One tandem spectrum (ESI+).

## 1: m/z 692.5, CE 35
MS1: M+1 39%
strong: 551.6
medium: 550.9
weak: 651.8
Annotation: Reads as inorganic or metal-containing ion. Retention time: 73.9 min.

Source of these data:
Listed for the study as a whole: food metagenome, blank sample
MS platform: LTQ-FT (Thermo Fisher Scientific)
Sample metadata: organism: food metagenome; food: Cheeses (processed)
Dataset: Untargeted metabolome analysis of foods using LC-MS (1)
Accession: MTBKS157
